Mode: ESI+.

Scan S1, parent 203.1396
70.0657:100[C4H8N+ (loss of C5H11NO3)] 72.0814:65[C4H10N+ (loss of C5H9NO3)] 74.0609:10[C3H8NO+ (loss of C6H11NO2)] 84.0450:29[C4H6NO+ (loss of C5H13NO2)] 89.0604:10[C4H9O2+ (loss of C5H10N2O)] 116.0715:8[C5H10NO2+ (loss of C4H9NO)] 119.0738:6 134.0970:19
Annotation: Best ion formula, uncertain: C9H19N2O3+.

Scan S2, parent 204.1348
84.0816:100[C5H10N+ (loss of C3H8N2O3)] 130.0876:4
Annotation: Likely formula C8H17N3O3 ([M+H]+, ion C8H18N3O3+). Likely class: Carboxylic acids and derivatives.
Chance of each structure for C8H17N3O3 [M+H]+: GK dipeptide, NCCCCC(NC(=O)CN)C(=O)O, p=0.13 | N(6)-glycyl-lysine, NCC(=O)NCCCCC(N)C(=O)O, p=0.03 | something else, p=0.84

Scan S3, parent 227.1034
70.0657:100[C4H8N+ (loss of C6H7NO4)] 72.0814:65[C4H10N+ (loss of C6H5NO4)] 84.0450:29[C4H6NO+ (loss of C6H9NO3)] 89.0604:10[C4H9O2+ (loss of C6H6N2O2)] 116.0715:8[C5H10NO2+ (loss of C5H5NO2)] 119.0738:6 134.0970:19[C9H12N+ (loss of CH3NO4)]
Annotation: Best ion formula, uncertain: C10H15N2O4+.
Chance of each structure for C10H16N2O5 [M+H-H2O]+: Glu-Pro, NC(CCC(=O)O)C(=O)N1CCCC1C(=O)O, p=0.16 | something else, p=0.84
